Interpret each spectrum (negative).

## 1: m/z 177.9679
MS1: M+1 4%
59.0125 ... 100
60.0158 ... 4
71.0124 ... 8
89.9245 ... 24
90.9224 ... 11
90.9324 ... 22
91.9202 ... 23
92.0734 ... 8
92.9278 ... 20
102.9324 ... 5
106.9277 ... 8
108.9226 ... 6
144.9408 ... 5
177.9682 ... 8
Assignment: Reads as inorganic or metal-containing ion. RT 808 s. Collision energy 24.

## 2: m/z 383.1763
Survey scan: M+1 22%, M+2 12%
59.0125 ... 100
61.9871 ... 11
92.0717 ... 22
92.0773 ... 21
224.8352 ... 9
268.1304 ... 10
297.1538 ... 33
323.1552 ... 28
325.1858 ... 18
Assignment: Losses from the precursor: C2H4O2 to 323.1552. RT 806 s. Collision energy 24.

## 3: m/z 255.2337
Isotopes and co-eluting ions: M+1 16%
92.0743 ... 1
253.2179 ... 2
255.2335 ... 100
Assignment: Tentative composition C16H31O2-. May be an in-source fragment. RT 797 s. Collision energy 24.

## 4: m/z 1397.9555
114.0390 ... 34
141.1251 ... 26
152.9964 ... 57 "C3H6O5P-"
253.2180 ... 95 "C16H29O2-"
255.1355 ... 27
279.2349 ... 100
281.2490 ... 69 "C18H33O2-"
415.2295 ... 35 "C28H31O3-"
643.4365 ... 32
671.4673 ... 38
1009.7964 ... 40
Assignment: Tentative composition C77H139O17P2-. RT 796 s. Collision energy 24.

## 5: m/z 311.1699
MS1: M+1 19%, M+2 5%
92.0752 ... 1
183.0132 ... 2 "C8H7O3S-"
311.1696 ... 100 "C17H27O3S- (precursor)"
Assignment: C17H27O3S-; most likely C17H28O3S as [M-H]-. No structure assigned. Class: Benzene and substituted derivatives. This scan alone may not settle the call. RT 811 s. Collision energy 24.

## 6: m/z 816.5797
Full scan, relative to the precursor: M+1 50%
59.0126 ... 12
61.9870 ... 5
92.0765 ... 4
112.9846 ... 6
168.0429 ... 4 "C4H11NO4P-"
253.2176 ... 27 "C16H29O2-"
254.2206 ... 4
255.2335 ... 34 "C16H31O2-"
256.2378 ... 7
267.2337 ... 40 "C17H31O2-"
268.2361 ... 4
269.2493 ... 8 "C17H33O2-"
279.2027 ... 5
279.2336 ... 100 "C18H31O2-"
280.2368 ... 14
281.2491 ... 69 "C18H33O2-"
281.2787 ... 4
282.2530 ... 13
303.2342 ... 8 "C20H31O2-"
329.2490 ... 21 "C22H33O2-"
330.2520 ... 4
480.3091 ... 4
742.5419 ... 21 "C41H77NO8P- loss of C3H6O2"
743.5480 ... 11 "C41H78NO8P-•"
748.5249 ... 7
749.5307 ... 4
756.5571 ... 21 "C42H79NO8P- loss of C2H4O2"
757.5579 ... 6
Assignment: Tentative composition C44H83NO10P-. RT 803 s. Collision energy 24.

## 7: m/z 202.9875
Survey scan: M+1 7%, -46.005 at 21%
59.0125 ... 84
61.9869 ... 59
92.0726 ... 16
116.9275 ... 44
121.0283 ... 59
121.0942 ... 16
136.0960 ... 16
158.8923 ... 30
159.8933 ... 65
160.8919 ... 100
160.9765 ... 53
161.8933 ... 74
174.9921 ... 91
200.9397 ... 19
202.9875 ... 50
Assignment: Reads as inorganic or metal-containing ion. RT 802 s. Collision energy 24.

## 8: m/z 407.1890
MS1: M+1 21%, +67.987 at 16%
102.0863 ... 17
281.8141 ... 19
325.1842 ... 94 "C18H29O3S- loss of C2H3NaO2"
326.1886 ... 28
339.2001 ... 100 "C19H31O3S- loss of CHNaO2"
376.4653 ... 20
Assignment: Tentative composition C20H32NaO5S-. Another ion of the same compound would help confirm this. RT 809 s. Collision energy 24.

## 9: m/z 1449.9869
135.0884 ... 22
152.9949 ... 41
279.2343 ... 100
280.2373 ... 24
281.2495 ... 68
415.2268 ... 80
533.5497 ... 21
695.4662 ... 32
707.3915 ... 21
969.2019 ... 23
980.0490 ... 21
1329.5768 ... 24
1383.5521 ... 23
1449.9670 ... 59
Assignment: A weak lead: CL 72:7, C81H144O17P2, [M-H]-. RT 803 s. Collision energy 24.

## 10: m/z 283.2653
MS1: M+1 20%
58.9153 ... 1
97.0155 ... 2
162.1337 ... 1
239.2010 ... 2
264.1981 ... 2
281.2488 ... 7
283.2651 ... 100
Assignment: Composition C18H35O2-; not identified further. May be an in-source fragment. RT 798 s. Collision energy 24.

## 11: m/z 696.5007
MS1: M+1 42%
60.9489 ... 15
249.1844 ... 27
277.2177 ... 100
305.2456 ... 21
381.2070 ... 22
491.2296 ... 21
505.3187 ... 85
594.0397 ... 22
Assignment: C39H71NO7P-; most likely C39H72NO7P as [M-H]-. No structure assigned. RT 801 s. Collision energy 24.

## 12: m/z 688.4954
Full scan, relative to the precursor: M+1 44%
86.9365 ... 21
92.0759 ... 45
109.9156 ... 23
253.2179 ... 100 "C16H29O2-"
255.2337 ... 41 "C16H31O2-"
Assignment: Probably PE 32:1, C37H72NO8P, as [M-H]-. RT 803 s. Collision energy 24.

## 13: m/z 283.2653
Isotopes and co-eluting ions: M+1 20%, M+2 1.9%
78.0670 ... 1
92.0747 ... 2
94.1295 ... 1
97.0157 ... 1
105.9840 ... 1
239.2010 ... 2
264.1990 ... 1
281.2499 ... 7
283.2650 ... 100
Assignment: Composition C18H35O2-; not identified further. May be an in-source fragment. RT 810 s. Collision energy 24.

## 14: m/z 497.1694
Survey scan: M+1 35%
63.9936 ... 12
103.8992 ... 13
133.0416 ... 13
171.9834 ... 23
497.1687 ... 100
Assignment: Tentative composition C24H33O7S2-. RT 806 s. Collision energy 24.

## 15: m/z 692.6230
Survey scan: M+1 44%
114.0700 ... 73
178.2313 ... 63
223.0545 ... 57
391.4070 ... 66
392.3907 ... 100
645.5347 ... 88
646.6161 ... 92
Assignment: Composition C43H82NO5-; not identified further. RT 812 s. Collision energy 24.

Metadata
Sample origin: Homo sapiens
MS platform: Thermo Q Exactive Orbitrap
Material: cultured cells
Genotype: IFITM3 overexpression
Strain: THP1
Sample: group: THP1 Oe-IFITM3; chromatography: Reversed phase; ACQUITY UPLC HSS T3 (150 x 2.1mm,1.8um)
Dataset: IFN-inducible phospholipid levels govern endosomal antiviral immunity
